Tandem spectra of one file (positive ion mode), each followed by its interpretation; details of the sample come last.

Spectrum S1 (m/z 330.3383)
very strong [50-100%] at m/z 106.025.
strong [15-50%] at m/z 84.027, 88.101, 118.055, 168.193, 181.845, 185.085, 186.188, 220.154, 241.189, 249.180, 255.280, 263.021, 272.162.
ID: Best ion formula, uncertain: C20H44NO2+. Much of the strong signal is not assigned to this ion. Retention time: 23.8 min.

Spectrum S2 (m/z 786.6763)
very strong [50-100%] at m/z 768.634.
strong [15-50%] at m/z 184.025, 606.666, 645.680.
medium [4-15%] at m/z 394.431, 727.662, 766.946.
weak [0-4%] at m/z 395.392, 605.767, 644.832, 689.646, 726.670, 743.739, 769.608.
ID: Best ion formula, uncertain: C46H90NO8+. What was isolated is the M+2 isotope of that ion. Retention time: 23.8 min.

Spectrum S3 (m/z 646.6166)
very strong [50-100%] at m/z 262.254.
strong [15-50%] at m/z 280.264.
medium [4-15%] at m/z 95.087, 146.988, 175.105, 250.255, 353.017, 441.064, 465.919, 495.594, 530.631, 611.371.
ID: Likely formula C42H79NO3 ([M+H]+, ion C42H80NO3+). A better scan would help confirm this. Estimated probability 0.88. Retention time: 23.8 min.
Annotated peaks: 280.264 C18H34NO+; 262.254 C18H32N+; 95.087 C7H11+

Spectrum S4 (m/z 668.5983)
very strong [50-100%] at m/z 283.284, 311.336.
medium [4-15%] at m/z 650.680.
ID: Ion formula C42H79NNaO3+; adduct and structure open. Another ion of the same compound would help confirm this. Retention time: 23.8 min.

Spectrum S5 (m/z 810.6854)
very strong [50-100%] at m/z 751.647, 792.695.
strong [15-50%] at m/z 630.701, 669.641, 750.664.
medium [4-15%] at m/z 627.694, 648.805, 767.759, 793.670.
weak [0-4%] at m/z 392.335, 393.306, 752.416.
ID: Best ion formula, uncertain: C48H92NO8+. A better scan would help confirm this. Estimated probability 0.74. Retention time: 23.8 min.
Annotated peaks: 751.647 C46H87O7+ loss of C2H5NO; 750.664 C46H88NO6+ loss of C2H4O2; 669.641 C42H85O5+

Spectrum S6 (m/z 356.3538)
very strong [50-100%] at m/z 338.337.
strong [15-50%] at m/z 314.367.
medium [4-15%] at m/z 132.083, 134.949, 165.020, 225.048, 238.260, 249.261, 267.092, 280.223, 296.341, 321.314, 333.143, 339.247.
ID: Best ion formula, uncertain: C22H46NO2+. Much of the strong signal is not assigned to this ion. Retention time: 23.8 min.

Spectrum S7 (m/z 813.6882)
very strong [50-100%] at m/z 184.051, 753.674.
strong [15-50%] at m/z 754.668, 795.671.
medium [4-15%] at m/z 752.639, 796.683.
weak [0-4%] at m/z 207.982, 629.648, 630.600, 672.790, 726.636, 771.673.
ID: Best ion formula, uncertain: C47H94N2O6P+. A better scan would help confirm this. Retention time: 23.9 min.

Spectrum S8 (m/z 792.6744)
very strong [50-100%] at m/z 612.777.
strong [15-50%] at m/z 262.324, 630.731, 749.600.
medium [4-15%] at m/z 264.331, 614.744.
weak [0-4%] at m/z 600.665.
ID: Ion formula C48H90NO7+; adduct and structure open. A better scan would help confirm this. Much of the strong signal is not assigned to this ion. Retention time: 23.9 min.

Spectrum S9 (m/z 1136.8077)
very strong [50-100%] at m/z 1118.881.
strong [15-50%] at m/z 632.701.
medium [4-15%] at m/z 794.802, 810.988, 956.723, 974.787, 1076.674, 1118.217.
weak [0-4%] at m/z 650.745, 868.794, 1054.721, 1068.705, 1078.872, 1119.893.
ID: Best ion formula, uncertain: C60H114NO18+. A better scan would help confirm this. Much of the strong signal is not assigned to this ion. Retention time: 23.9 min.

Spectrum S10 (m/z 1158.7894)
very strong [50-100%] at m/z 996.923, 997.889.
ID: Best ion formula, uncertain: C60H113NNaO18+. Another ion of the same compound would help confirm this. Retention time: 23.9 min.

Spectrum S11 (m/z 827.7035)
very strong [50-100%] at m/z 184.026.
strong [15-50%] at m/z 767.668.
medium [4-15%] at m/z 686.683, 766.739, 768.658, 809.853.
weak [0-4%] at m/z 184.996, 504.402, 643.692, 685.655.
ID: Best ion formula, uncertain: C48H96N2O6P+. A better scan would help confirm this. Retention time: 23.9 min.

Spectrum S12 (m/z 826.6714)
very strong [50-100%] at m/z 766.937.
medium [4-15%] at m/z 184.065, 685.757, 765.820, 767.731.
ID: Best ion formula, uncertain: C48H93NO7P+. A better scan would help confirm this. Much of the strong signal is not assigned to this ion. Retention time: 24.0 min.

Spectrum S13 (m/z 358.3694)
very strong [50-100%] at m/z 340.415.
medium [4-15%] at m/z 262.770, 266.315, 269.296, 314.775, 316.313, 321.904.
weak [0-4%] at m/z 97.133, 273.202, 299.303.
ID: Best ion formula, uncertain: C22H48NO2+. Much of the strong signal is not assigned to this ion. Retention time: 24.0 min.

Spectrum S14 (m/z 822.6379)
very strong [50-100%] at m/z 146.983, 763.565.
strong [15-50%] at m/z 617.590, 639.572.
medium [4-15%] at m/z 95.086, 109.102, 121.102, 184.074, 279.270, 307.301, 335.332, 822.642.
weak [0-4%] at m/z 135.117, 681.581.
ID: Likely formula C46H90NO7P ([M+Na]+, ion C46H90NNaO7P+). Estimated probability 0.74. Retention time: 24.0 min.
Annotated peaks: 822.642 precursor; 763.565 C43H81NaO7P+ loss of C3H9N; 639.572 C41H76NaO3+; 617.590 C41H77O3+; 335.332 C23H43O+; 307.301 C21H39O+; 279.270 C19H35O+; 146.983 C2H5NaO4P+; 121.102 C9H13+; 109.102 C8H13+; 95.086 C7H11+

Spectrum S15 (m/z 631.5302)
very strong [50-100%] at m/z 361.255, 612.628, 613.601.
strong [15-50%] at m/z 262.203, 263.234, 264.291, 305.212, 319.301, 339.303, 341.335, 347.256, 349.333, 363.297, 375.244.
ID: Best ion formula, uncertain: C38H72NaO5+. Another ion of the same compound would help confirm this. Retention time: 24.0 min.

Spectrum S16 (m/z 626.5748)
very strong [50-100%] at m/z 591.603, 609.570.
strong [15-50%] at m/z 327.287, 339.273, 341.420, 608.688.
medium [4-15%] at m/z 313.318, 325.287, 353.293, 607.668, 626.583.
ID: Best ion formula, uncertain: C38H76NO5+. Much of the strong signal is not assigned to this ion. Retention time: 24.0 min.

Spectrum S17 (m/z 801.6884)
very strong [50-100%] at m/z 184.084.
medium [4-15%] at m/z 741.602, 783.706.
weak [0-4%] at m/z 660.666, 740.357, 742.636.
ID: Ion formula C46H94N2O6P+; adduct and structure open. A better scan would help confirm this. Retention time: 24.0 min.

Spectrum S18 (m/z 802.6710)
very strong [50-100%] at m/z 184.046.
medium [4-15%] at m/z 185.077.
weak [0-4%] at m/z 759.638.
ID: Best ion formula, uncertain: C46H93NO7P+. Retention time: 24.1 min.

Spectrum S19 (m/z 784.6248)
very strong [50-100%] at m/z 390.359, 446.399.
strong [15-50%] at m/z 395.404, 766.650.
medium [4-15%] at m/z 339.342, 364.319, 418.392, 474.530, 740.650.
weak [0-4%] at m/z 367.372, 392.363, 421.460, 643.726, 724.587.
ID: Probably PE 40:1, C45H88NO8P, as [M+H-H2O]+. Retention time: 24.1 min.

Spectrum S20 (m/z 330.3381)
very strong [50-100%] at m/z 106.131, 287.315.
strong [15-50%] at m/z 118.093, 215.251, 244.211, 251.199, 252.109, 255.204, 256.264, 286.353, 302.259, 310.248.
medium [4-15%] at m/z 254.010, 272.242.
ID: Ion formula C20H44NO2+; adduct and structure open. Much of the strong signal is not assigned to this ion. Retention time: 24.1 min.

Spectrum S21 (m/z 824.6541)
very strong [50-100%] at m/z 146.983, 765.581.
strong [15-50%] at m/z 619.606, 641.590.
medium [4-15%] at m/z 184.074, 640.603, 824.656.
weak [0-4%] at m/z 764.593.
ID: Best ion formula, uncertain: C46H92NNaO7P+. Class: Glycerophospholipids. Estimated probability 0.64. Retention time: 24.1 min.
Annotated peaks: 824.656 precursor; 765.581 C43H83NaO7P+ loss of C3H9N; 641.590 C43H77O3+; 640.603 C41H79NNaO2+; 619.606 C41H79O3+; 146.983 C2H5NaO4P+

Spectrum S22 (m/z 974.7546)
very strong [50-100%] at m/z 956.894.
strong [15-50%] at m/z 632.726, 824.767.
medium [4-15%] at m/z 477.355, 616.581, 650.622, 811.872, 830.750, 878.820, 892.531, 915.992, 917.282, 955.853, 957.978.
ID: Best ion formula, uncertain: C54H104NO13+. A better scan would help confirm this. Much of the strong signal is not assigned to this ion. Retention time: 24.2 min.

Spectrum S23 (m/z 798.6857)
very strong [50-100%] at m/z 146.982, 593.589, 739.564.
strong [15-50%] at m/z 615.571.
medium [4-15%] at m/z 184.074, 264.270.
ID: Best ion formula, uncertain: C47H92NO8+. A better scan would help confirm this. Much of the strong signal is not assigned to this ion. Retention time: 24.2 min.

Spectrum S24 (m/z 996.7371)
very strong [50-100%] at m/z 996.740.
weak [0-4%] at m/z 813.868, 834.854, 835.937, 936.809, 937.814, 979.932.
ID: Best ion formula, uncertain: C54H103NNaO13+. A better scan would help confirm this. Retention time: 24.2 min.

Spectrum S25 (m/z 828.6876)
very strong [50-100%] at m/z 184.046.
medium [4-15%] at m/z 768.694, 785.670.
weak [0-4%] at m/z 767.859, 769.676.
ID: Best ion formula, uncertain: C48H95NO7P+. A better scan would help confirm this. Retention time: 24.2 min.

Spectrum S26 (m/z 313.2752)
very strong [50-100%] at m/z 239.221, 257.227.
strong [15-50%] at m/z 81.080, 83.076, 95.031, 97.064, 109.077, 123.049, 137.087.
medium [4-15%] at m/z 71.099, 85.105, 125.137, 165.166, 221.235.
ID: Ion formula C19H37O3+; adduct and structure open. A better scan would help confirm this. Much of the strong signal is not assigned to this ion. Retention time: 24.3 min.

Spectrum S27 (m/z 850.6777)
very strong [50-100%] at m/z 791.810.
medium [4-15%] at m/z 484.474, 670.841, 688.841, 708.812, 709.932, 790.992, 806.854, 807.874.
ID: Best ion formula, uncertain: C48H93NNaO9+. Another ion of the same compound would help confirm this. Retention time: 24.4 min.

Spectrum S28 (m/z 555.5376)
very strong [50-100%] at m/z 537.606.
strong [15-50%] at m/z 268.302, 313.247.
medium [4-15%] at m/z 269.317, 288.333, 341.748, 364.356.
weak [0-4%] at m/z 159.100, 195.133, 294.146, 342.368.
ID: Best ion formula, uncertain: C35H71O4+. Another ion of the same compound would help confirm this. Much of the strong signal is not assigned to this ion. Retention time: 24.4 min.

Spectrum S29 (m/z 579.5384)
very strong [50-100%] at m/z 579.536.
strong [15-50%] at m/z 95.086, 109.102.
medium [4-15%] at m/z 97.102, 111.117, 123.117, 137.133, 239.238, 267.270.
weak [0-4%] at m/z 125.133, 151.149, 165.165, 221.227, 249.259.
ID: Best ion formula, uncertain: C37H71O4+. Retention time: 24.4 min.
Annotated peaks: 579.536 precursor; 267.270 C18H35O+; 249.259 C18H33+; 239.238 C16H31O+; 221.227 C16H29+; 165.165 C12H21+; 151.149 C11H19+; 137.133 C10H17+; 125.133 C9H17+; 123.117 C9H15+; 111.117 C8H15+; 109.102 C8H13+; 97.102 C7H13+; 95.086 C7H11+

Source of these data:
Organism or sample type: Homo sapiens
MS platform: LTQ Orbitrap Velos
Preparation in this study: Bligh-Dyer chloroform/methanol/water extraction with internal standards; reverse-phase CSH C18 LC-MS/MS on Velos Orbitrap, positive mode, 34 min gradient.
Strain: HEK293T
Material: cells
Time: 48 h
Treatment: viral protein N plasmid
Data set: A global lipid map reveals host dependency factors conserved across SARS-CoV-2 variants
